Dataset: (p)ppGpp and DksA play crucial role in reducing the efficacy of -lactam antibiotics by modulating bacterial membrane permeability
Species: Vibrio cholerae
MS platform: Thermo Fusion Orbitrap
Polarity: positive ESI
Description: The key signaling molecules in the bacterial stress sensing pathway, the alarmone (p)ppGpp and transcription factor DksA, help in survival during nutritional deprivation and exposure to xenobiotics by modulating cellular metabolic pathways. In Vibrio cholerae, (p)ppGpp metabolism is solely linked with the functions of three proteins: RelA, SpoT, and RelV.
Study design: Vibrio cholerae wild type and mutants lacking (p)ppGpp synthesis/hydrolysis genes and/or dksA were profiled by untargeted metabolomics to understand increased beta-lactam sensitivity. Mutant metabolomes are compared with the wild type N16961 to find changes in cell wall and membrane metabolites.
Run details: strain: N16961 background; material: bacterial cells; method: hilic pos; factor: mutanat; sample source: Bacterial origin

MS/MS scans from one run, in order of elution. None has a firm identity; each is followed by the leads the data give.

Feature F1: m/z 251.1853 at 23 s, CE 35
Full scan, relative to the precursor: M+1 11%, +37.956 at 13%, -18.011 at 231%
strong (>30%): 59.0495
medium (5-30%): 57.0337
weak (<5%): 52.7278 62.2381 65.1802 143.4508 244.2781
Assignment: Ion formula C12H27O5+; adduct and structure open.
Candidates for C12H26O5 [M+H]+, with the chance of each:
  Tetrapropylene glycol, CC(O)COC(C)COC(C)COC(C)CO (0.40)
  CC(O)COC(C)COCC(C)OCC(C)O (0.21)
  CCC(O)OC(C)COCC(C)OC(O)CC (0.07)
  other (0.32)
Annotated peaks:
  57.0337 = C3H5O+
  59.0495 = C3H7O+

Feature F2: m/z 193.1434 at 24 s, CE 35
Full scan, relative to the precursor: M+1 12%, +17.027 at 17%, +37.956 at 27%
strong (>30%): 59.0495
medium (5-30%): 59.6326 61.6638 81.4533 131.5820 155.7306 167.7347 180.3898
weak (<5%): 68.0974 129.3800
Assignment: C9H21O4+; most likely C9H20O4 as [M+H]+. No structure assigned. A better scan would help confirm this.
Candidates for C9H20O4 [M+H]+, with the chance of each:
  2-[2-(2-hydroxypropoxy)propoxy]propan-1-ol, CC(O)COC(C)COC(C)CO (0.13)
  3-[3-(3-hydroxypropoxy)propoxy]propan-1-ol, OCCCOCCCOCCCO (0.06)
  other (0.81)
Annotated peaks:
  59.0495 = C3H7O+

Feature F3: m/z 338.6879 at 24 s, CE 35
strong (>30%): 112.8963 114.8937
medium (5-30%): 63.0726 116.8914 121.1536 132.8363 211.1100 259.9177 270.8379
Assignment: Reads as inorganic or metal-containing ion. A better scan would help confirm this.

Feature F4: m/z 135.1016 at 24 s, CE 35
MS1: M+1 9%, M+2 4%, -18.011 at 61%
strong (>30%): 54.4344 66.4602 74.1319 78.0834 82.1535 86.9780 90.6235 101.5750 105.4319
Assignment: Tentative composition C6H15O3+. A better scan would help confirm this. Some main peaks are unassigned, so the spectrum may be mixed.

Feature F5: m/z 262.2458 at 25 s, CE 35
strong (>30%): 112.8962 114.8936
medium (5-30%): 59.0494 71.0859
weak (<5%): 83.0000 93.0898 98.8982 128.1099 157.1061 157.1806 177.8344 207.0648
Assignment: Ion formula C15H33O3+; adduct and structure open. What was isolated is the M+1 isotope of that ion. The spectrum may be mixed.

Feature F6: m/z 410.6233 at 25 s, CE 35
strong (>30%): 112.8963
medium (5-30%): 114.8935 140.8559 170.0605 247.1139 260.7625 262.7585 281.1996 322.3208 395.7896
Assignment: Reads as inorganic or metal-containing ion. A better scan would help confirm this.

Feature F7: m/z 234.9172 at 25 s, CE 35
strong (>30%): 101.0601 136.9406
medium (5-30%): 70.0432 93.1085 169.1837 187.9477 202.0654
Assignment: Precursor loses H3PO4 to 136.9406. The spectrum may be mixed.

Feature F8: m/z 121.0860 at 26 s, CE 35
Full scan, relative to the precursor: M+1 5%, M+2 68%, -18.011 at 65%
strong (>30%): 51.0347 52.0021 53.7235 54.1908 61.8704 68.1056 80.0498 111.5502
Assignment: Tentative composition C5H13O3+. Some main peaks are unassigned, so the spectrum may be mixed.

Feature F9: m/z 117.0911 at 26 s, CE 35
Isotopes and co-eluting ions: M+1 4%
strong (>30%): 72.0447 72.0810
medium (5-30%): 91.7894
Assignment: C6H13O2+; most likely C6H12O2 as [M+H]+. No structure assigned. Some main peaks are unassigned, so the spectrum may be mixed.

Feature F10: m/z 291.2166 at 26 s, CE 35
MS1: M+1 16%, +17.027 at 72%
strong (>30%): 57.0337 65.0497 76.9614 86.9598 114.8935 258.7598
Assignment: Tentative composition C15H31O5+. A better scan would help confirm this. Some main peaks are unassigned, so the spectrum may be mixed.

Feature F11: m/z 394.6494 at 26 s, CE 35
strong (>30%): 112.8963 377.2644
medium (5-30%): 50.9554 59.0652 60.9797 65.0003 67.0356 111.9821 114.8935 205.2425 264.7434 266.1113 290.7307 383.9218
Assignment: Reads as inorganic or metal-containing ion. A better scan would help confirm this.

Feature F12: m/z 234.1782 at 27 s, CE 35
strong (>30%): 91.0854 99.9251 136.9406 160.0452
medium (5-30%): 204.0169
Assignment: Tentative composition C12H25O4+. What was isolated is the M+1 isotope of that ion. The spectrum may be mixed.

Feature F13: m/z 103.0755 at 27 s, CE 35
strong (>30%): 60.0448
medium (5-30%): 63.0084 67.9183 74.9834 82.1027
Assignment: C5H11O2+; most likely C5H10O2 as [M+H]+. No structure assigned. Some main peaks are unassigned, so the spectrum may be mixed.

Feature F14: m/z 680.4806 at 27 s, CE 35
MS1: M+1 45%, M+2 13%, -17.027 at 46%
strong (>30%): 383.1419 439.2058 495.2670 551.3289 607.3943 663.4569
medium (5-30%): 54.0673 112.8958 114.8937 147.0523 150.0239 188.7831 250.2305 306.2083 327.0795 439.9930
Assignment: C42H67NO4P+; most likely C42H63O4P as [M+NH4]+. No structure assigned.
Candidates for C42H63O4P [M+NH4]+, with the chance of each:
  Tris(2,4-di-tert-butylphenyl)phosphate, CC(C)(C)c1ccc(OP(=O)(Oc2ccc(C(C)(C)C)cc2C(C)(C)C)Oc2ccc(C(C)(C)C)cc2C(C)(C)C)c(C(C)(C)C)c1 (0.30)
  other (0.70)
Annotated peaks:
  327.0795 = C18H16O4P+
  383.1419 = C22H24O4P+
  439.2058 = C26H32O4P+
  495.2670 = C30H40O4P+
  607.3943 = C38H56O4P+ (loss of C4H11N)
  663.4569 = C42H64O4P+ (loss of NH3)

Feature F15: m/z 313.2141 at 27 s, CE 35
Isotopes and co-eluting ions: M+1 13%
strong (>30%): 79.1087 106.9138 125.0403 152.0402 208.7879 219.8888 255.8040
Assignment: Ion formula C16H34KO3+; adduct and structure open. Another ion of the same compound would help confirm this. Some main peaks are unassigned, so the spectrum may be mixed.

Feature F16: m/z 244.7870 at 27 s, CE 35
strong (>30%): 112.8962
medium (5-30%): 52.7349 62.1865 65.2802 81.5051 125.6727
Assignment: Reads as inorganic or metal-containing ion. A better scan would help confirm this.

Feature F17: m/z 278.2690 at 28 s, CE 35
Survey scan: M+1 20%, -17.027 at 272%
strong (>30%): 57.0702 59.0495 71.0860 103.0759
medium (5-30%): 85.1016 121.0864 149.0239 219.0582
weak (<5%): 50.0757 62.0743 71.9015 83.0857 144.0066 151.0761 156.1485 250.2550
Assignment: [M+NH4]+ of C15H32O3; a weak lead is 1-[2-(2-methoxyethoxy)ethoxy]decane, CCCCCCCCCCOCCOCCOC or something close to it.
Candidates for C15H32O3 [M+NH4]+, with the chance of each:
  1-[2-(2-methoxyethoxy)ethoxy]decane, CCCCCCCCCCOCCOCCOC (0.52)
  2-(1-decoxypropan-2-yloxy)ethanol, CCCCCCCCCCOCC(C)OCCO (0.04)
  other (0.44)
Annotated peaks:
  57.0702 = C4H9+
  59.0495 = C3H7O+
  71.0860 = C5H11+
  85.1016 = C6H13+
  103.0759 = C5H11O2+
  121.0864 = C5H13O3+

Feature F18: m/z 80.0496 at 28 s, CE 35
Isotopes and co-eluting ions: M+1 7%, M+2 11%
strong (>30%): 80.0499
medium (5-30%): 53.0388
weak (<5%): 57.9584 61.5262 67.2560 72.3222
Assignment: Ion formula C5H6N+; adduct and structure open. A better scan would help confirm this.
Annotated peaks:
  53.0388 = C4H5+ (loss of HCN)
  80.0499 = C5H6N+ (precursor)

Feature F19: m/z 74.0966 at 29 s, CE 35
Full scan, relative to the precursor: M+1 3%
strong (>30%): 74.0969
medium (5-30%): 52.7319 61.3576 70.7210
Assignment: Tentative composition C4H12N+. May be an in-source fragment.

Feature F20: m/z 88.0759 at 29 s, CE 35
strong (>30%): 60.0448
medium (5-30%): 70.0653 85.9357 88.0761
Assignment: C4H10NO+; most likely C4H9NO as [M+H]+. No structure assigned.
Candidates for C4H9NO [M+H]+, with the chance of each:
  N-ethylacetamide, CCNC(C)=O (0.30)
  Butyramide, CCCC(N)=O (0.16)
  [(2S,3S)-3-methylaziridin-2-yl]methanol, CC1NC1CO (in silico) (0.03)
  other (0.51)
Annotated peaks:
  60.0448 = C2H6NO+ (loss of C2H4)
  70.0653 = C4H8N+ (loss of H2O)
  88.0761 = C4H10NO+ (precursor)

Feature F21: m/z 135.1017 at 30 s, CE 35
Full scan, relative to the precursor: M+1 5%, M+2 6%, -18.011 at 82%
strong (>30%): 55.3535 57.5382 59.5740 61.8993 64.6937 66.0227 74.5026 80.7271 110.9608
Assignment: C6H15O3+; most likely C6H14O3 as [M+H]+. No structure assigned. Some main peaks are unassigned, so the spectrum may be mixed.

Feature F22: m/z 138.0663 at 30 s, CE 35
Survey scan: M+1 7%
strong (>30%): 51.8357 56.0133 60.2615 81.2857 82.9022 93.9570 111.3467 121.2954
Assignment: Ion formula C6H8N3O+; adduct and structure open. Some main peaks are unassigned, so the spectrum may be mixed.
